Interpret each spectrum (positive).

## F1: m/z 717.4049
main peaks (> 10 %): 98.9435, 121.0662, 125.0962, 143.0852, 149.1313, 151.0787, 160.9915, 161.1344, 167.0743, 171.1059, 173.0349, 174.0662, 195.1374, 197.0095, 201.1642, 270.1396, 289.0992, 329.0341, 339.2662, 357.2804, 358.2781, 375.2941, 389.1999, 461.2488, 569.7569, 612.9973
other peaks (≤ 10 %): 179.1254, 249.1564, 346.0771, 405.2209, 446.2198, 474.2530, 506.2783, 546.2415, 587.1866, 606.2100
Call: Fragments with one fitting formula: 143.0852 C11H11+, 125.0962 C8H13O+. Elutes at 219 s.

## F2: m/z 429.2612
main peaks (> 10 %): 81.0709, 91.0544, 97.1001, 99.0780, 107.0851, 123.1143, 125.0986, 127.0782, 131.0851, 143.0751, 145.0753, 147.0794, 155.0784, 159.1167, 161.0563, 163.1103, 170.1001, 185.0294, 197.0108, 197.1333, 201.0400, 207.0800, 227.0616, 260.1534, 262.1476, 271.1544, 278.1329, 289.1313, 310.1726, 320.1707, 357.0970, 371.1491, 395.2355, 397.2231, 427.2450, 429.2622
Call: The ion is C24H38NaO5+. Another ion of the same compound would help confirm this. Elutes at 223 s.

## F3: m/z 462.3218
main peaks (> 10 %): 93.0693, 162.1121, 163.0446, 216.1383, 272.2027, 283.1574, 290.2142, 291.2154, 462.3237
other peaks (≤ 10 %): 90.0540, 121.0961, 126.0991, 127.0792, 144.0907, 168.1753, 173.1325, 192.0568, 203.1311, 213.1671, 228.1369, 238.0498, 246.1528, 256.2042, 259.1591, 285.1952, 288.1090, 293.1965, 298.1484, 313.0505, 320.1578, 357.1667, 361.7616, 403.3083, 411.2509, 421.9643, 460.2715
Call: Tentative composition C27H44NO5+. Elutes at 232 s.

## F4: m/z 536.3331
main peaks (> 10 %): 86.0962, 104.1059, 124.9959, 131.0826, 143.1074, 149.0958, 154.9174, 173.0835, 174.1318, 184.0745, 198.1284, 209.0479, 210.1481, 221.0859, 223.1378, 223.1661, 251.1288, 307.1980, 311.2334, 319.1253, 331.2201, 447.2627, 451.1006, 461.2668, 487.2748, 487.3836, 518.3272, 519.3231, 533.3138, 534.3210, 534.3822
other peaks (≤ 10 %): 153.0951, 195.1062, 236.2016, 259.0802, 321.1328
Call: Fragments with one fitting formula: 149.0958 C10H13O+, 86.0962 C5H12N+. Elutes at 242 s.

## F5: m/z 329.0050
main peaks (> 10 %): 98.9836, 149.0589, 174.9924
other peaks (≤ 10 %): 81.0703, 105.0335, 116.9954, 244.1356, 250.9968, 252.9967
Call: Tentative composition C9H19Cl3O4P+. What was isolated is the M+2 isotope of that ion. Confidence 0.75. Elutes at 256 s.

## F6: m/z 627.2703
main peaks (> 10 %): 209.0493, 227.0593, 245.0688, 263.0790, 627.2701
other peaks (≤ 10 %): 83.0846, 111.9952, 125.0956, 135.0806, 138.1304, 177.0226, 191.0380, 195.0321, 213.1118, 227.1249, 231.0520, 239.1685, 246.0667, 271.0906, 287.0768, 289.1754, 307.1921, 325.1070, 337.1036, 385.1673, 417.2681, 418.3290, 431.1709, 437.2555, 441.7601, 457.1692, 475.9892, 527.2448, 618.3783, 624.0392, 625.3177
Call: Fragments with one fitting formula: 135.0806 C9H11O+, 125.0956 C8H13O+. Elutes at 260 s.

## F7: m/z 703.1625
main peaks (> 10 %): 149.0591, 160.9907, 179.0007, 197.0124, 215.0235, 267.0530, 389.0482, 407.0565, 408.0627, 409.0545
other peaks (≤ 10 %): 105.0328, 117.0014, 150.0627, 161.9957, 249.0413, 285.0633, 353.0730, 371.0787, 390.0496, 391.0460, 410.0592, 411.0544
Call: Candidate ion formulas, none certain: C29H33F2N2O14S+ 0.65; C23H37N4O17P2+ 0.35. Under C29H33F2N2O14S+: fragments: 285.0633 C9H17O8S+, 267.0530 C9H15O7S+, 249.0413 C6H11F2O8+, 179.0007 C5H7O5S+, 149.0591 C9H9O2+, 105.0328 C7H5O+. Elutes at 287 s.

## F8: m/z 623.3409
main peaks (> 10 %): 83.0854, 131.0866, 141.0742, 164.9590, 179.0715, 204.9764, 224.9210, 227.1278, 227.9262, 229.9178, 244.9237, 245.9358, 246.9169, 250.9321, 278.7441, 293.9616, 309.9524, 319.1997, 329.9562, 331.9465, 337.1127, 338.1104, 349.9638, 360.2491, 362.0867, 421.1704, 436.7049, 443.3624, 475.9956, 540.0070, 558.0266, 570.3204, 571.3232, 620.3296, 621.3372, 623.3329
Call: Tentative composition C29H47N6O9+. The call may need more than this one scan. Elutes at 298 s.

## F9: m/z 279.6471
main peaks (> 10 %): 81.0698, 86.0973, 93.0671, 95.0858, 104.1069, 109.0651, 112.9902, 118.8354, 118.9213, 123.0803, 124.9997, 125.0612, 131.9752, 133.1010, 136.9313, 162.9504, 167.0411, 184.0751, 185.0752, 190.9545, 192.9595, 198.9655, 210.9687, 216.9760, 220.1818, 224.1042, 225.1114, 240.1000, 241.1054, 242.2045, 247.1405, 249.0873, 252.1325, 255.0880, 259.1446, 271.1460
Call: Unassigned. Elutes at 300 s.

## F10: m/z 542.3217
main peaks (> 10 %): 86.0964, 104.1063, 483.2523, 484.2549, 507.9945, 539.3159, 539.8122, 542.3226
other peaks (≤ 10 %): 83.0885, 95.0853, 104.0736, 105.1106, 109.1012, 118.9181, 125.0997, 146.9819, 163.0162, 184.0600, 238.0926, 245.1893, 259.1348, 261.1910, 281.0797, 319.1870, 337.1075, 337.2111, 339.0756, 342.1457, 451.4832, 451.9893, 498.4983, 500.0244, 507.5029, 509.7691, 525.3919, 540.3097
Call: A weak lead: LPC 18:2, C26H50NO7P, [M+Na]+. Elutes at 300 s.

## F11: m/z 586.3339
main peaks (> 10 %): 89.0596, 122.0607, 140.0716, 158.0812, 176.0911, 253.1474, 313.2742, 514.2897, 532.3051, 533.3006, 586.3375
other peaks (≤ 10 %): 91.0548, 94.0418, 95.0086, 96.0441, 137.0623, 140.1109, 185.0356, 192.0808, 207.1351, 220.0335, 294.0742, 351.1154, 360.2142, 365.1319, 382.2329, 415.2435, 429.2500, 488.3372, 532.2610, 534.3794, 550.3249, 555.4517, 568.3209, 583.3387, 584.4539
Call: Likely formula C26H52NO11P ([M+H]+, ion C26H53NO11P+). This scan alone may not settle the call. Confidence 0.72. Elutes at 303 s.
Fragment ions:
586.3375 C26H53NO11P+ precursor
415.2435 C18H40O8P+ (loss of C8H13NO3)
360.2142 C14H35NO7P+
313.2742 C19H37O3+
294.0742 C10H17NO7P+
192.0808 C14H10N+
185.0356 C8H10O3P+
176.0911 C7H14NO4+
158.0812 C7H12NO3+
122.0607 C7H8NO+
96.0441 C5H6NO+
91.0548 C7H7+
89.0596 C4H9O2+

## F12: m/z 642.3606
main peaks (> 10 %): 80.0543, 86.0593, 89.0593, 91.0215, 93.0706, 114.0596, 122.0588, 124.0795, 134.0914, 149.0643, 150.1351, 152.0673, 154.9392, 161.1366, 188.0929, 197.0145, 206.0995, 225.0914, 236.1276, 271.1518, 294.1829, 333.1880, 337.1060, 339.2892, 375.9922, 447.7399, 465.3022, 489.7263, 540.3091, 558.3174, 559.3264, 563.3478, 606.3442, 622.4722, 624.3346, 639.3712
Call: Fragments with one fitting formula: 89.0593 C4H9O2+. Often a marker: 89.0593 (polyethylene glycol unit); isomers are possible. Elutes at 309 s.

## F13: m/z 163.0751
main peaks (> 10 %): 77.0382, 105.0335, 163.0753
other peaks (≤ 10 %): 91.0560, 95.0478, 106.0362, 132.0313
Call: Likely formula C10H10O2 ([M+H]+, ion C10H11O2+). This scan alone may not settle the call. Confidence 0.90. Elutes at 317 s.
Ranked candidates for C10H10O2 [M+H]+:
Benzoylacetone, CC(=O)CC(=O)c1ccccc1 0.30
Allyl benzoate, C=CCOC(=O)c1ccccc1 0.13
cyclopropyl benzoate, O=C(OC1CC1)c1ccccc1 0.07
not listed 0.50
Fragment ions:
163.0753 C10H11O2+ precursor
105.0335 C7H5O+ (loss of C3H6O)
77.0382 C6H5+ (loss of C4H6O2)

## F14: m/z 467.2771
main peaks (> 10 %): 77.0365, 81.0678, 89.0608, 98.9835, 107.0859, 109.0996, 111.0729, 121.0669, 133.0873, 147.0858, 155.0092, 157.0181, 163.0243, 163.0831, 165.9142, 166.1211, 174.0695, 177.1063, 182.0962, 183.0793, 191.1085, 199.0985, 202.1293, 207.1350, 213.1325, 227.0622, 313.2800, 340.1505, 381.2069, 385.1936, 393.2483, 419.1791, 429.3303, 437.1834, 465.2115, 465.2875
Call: The ion is C22H44O8P+. Another ion of the same compound would help confirm this. Much of the strong signal is not assigned to this ion. Elutes at 335 s.

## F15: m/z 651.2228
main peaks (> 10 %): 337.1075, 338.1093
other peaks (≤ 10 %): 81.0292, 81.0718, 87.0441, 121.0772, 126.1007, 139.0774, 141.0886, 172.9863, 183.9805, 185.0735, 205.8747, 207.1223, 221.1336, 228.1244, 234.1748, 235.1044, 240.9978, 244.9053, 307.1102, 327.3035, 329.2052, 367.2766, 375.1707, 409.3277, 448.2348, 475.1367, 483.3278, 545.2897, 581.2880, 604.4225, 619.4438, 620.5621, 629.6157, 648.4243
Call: Tentative composition C36H36NaO10+. This scan alone may not settle the call. Confidence 0.87. Elutes at 483 s.
Fragment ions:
375.1707 C26H24NaO+
337.1075 C20H17O5+
307.1102 C23H15O+
240.9978 C9H5O8+
207.1223 C9H19O5+
141.0886 C6H14NaO2+
87.0441 C4H7O2+

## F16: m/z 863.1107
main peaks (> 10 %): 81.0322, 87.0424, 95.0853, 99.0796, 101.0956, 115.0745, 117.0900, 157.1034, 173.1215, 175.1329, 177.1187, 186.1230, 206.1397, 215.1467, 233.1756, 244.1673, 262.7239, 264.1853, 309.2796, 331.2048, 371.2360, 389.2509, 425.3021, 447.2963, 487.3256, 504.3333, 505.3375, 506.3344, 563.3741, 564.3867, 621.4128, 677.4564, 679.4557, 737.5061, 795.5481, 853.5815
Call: Fragments with one fitting formula: 101.0956 C6H13O+, 95.0853 C7H11+. Elutes at 547 s.

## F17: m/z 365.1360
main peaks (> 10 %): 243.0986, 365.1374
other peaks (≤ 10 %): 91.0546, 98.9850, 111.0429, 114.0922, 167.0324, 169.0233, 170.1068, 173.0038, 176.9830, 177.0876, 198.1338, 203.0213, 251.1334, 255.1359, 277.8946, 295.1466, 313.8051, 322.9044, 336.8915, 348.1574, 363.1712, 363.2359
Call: Tentative composition C20H22NaO5+. Elutes at 554 s.

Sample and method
Organism: Homo sapiens
Acquired on: maXis
Study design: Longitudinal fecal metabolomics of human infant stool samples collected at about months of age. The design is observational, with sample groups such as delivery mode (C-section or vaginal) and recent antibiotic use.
Preparation in this study: Stool extracted with ethanol/methanol, diluted 2x, injected in 50% MeOH. Bruker maXis Impact, C18 reversed-phase UHPLC, positive-mode LC-MS/MS.
Extract: 90% EtOH
Clinical group: vaginal birth
Treatment: antibiotic use within <1 month
Material: stool
Data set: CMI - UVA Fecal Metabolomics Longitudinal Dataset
